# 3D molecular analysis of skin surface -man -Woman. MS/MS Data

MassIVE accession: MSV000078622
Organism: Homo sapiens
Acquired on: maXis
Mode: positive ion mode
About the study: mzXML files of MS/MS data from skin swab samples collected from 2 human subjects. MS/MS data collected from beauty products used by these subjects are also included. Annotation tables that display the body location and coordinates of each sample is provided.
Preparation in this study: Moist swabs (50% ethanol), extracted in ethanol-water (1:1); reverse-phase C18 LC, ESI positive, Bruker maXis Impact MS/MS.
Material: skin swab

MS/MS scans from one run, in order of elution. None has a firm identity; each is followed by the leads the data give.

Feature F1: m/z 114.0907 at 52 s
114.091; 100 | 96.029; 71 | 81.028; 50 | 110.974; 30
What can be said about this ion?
Tentative composition C6H12NO+.

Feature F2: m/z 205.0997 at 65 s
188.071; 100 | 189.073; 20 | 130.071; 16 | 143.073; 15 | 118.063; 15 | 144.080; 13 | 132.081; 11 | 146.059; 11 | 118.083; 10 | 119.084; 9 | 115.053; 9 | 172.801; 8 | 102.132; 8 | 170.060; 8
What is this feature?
Tentative composition C11H13N2O2+. (p = 0.72).
Ranked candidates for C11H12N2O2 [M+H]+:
- Tryptophan, NC(Cc1c[nH]c2ccccc12)C(=O)O 0.10
- other 0.90
Peak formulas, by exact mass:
- 188.071 C11H10NO2+ loss of NH3
- 170.060 C11H8NO+ loss of H2O + NH3
- 146.059 C9H8NO+ loss of C2H5NO
- 144.080 C10H10N+ loss of CH3NO2
- 132.081 C9H10N+ loss of C2H3NO2
- 119.084 C9H11+ loss of C2H2N2O2
- 115.053 C9H7+ loss of C2H6N2O2

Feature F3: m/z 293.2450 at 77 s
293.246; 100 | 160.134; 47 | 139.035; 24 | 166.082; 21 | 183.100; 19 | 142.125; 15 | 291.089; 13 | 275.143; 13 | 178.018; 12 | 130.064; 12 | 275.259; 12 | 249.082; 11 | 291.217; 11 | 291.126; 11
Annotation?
[M+H]+ of C14H32N2O4; best candidate, uncertain: Edetol, CC(O)CN(CCN(CC(C)O)CC(C)O)CC(C)O. Much of the strong signal is not assigned to this ion.

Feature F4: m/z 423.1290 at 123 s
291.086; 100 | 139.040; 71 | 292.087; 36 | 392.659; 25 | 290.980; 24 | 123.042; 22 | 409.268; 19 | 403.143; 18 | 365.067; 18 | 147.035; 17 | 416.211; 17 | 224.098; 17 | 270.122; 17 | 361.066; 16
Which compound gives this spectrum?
[M+H]+ of C20H22O10; a weak lead is Oc1ccc(C2Oc3cc(OC4OCC(O)C(O)C4O)cc(O)c3CC2O)cc1O or something close to it. Much of the strong signal is not assigned to this ion.

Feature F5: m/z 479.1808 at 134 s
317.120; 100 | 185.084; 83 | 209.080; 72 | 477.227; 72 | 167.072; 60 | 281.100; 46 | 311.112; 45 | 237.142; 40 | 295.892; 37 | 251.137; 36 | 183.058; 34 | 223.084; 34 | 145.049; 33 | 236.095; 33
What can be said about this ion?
Tentative composition C20H31O13+. A better scan would help confirm this. Much of the strong signal is not assigned to this ion.

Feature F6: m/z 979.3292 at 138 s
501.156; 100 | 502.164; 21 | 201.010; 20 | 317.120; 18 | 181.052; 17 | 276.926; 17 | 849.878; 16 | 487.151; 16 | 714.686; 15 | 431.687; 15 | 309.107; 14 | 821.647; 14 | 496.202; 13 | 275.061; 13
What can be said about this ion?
C40H60NaO26+; most likely C20H30O13 as [2M+Na]+. No structure assigned. This ion alone may not settle the call. (p = 0.75).
Peak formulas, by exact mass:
- 309.107 C17H18NaO4+
- 275.061 C7H15O11+

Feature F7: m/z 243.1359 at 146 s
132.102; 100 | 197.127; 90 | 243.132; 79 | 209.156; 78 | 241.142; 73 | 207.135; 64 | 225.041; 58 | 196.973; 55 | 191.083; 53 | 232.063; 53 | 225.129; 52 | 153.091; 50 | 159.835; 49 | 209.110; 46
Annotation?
Tentative composition C11H19N2O4+. A better scan would help confirm this.

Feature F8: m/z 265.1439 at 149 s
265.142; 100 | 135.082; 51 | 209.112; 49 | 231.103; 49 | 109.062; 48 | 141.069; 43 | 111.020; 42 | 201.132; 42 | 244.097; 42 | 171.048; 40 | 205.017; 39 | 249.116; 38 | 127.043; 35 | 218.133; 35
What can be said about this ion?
Tentative composition C15H21O4+. A better scan would help confirm this. Much of the strong signal is not assigned to this ion.

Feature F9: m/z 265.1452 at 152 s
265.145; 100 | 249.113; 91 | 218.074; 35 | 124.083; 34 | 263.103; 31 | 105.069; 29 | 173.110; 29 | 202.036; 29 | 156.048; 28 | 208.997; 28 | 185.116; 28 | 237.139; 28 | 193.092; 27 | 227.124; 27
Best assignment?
Tentative composition C15H21O4+. A better scan would help confirm this. Much of the strong signal is not assigned to this ion.

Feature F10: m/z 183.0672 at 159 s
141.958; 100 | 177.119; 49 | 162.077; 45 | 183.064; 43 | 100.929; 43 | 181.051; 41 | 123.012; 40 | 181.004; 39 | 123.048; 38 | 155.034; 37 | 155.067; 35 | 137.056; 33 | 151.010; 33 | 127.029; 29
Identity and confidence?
Tentative composition C9H11O4+. A better scan would help confirm this. Much of the strong signal is not assigned to this ion.

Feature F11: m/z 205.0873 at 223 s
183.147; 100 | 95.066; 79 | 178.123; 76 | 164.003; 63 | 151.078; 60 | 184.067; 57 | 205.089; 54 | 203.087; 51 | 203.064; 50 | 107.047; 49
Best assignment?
Tentative composition C12H13O3+. A better scan would help confirm this. Much of the strong signal is not assigned to this ion.

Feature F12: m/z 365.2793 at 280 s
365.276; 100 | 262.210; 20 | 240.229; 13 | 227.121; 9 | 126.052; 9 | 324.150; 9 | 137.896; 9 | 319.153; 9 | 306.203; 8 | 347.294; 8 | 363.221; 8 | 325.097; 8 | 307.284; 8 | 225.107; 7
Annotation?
Tentative composition C19H38N2NaO3+. A better scan would help confirm this.

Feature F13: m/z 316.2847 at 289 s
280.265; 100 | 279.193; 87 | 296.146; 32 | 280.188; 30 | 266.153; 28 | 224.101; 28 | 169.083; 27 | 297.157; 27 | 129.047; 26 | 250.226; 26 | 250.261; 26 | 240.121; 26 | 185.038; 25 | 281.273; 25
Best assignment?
Tentative composition C18H38NO3+. Much of the strong signal is not assigned to this ion.

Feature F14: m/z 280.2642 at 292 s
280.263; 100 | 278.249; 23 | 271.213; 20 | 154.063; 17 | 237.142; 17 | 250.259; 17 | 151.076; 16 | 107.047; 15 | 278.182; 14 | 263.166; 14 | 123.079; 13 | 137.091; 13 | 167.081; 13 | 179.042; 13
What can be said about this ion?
Tentative composition C18H34NO+. This ion alone may not settle the call. Much of the strong signal is not assigned to this ion.

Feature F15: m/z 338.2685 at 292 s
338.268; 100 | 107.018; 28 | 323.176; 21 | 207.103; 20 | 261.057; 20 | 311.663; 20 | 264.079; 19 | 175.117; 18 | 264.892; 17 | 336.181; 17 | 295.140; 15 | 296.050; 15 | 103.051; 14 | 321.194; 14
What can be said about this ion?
Tentative composition C18H37NNaO3+. This ion alone may not settle the call. Much of the strong signal is not assigned to this ion.

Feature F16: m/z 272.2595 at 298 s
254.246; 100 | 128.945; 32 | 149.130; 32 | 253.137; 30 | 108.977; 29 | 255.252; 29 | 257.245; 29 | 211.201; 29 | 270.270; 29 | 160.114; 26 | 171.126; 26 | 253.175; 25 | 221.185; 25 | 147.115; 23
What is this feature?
Tentative composition C16H34NO2+. Much of the strong signal is not assigned to this ion.

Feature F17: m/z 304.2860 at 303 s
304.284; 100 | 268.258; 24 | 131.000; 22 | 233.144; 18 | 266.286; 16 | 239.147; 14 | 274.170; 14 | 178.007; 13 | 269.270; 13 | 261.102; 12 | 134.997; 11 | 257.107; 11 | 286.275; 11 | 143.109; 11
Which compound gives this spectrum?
Tentative composition C17H38NO3+. A better scan would help confirm this. Much of the strong signal is not assigned to this ion.

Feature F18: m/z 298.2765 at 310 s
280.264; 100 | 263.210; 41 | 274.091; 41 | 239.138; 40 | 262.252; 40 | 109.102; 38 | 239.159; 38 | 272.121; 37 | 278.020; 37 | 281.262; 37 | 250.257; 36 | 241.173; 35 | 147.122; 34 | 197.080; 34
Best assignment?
Tentative composition C18H36NO2+. Much of the strong signal is not assigned to this ion.

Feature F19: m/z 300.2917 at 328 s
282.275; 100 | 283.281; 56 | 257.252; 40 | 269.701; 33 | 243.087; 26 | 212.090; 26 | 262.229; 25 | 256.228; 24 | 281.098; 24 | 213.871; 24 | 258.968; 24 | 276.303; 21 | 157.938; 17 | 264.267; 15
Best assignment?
C18H38NO2+; most likely C18H37NO2 as [M+H]+. No structure assigned. Much of the strong signal is not assigned to this ion.

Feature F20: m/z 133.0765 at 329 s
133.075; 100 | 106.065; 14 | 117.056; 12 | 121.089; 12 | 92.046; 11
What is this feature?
C8H9N2+; most likely C8H8N2 as [M+H]+. No structure assigned. (p = 0.74).
Peak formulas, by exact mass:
- 133.075 C8H9N2+ precursor
- 106.065 C7H8N+ loss of HCN

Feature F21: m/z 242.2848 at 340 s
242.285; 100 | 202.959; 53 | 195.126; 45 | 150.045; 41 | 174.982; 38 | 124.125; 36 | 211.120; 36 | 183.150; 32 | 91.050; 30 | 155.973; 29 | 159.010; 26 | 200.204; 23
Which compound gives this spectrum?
Tentative composition C16H36N+. Much of the strong signal is not assigned to this ion.

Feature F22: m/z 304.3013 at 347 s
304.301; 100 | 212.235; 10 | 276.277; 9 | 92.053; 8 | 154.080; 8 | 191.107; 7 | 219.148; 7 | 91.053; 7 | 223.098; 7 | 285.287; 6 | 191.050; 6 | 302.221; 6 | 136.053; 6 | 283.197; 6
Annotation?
Tentative composition C21H38N+.

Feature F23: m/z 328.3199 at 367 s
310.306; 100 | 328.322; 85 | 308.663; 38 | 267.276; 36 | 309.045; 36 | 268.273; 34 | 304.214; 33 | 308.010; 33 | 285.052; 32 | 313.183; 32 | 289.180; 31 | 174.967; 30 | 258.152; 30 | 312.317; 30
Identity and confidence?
Tentative composition C20H42NO2+. A better scan would help confirm this. Much of the strong signal is not assigned to this ion.

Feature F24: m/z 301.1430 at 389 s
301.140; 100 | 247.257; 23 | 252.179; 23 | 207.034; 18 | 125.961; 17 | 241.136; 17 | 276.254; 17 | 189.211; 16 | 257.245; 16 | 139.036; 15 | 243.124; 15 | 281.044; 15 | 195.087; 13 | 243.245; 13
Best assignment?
Tentative composition C16H22NaO4+. This ion alone may not settle the call. Much of the strong signal is not assigned to this ion.

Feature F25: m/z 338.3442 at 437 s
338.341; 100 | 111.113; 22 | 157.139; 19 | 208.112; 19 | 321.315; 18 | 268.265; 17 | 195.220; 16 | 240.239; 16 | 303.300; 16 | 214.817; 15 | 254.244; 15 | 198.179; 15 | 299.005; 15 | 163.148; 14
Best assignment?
Tentative composition C22H44NO+. A better scan would help confirm this. Much of the strong signal is not assigned to this ion.

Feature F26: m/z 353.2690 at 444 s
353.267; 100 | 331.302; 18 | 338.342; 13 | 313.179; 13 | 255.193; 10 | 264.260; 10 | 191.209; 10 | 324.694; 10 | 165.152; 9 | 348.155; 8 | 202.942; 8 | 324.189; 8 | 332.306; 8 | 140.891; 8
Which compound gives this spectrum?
Tentative composition C19H38NaO4+. This ion alone may not settle the call.

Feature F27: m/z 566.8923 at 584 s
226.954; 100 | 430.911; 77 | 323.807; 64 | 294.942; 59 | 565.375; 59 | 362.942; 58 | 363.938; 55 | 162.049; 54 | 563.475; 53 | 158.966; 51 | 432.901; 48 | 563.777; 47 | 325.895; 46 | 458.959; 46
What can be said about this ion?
Reads as inorganic or metal-containing ion. (p = 0.65)

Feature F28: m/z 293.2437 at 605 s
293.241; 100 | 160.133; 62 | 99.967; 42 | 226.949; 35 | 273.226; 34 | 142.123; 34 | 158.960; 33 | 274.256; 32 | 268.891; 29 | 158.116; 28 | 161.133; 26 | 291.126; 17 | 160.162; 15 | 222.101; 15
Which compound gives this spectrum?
[M+H]+ of C14H32N2O4: Edetol, CC(O)CN(CCN(CC(C)O)CC(C)O)CC(C)O, or an isomer much like it. Much of the strong signal is not assigned to this ion.

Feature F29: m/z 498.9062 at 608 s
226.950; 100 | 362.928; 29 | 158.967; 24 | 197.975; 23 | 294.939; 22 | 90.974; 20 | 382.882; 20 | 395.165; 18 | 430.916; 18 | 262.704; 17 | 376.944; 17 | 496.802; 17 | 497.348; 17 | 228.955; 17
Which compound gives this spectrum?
Reads as inorganic or metal-containing ion. (p = 0.65)
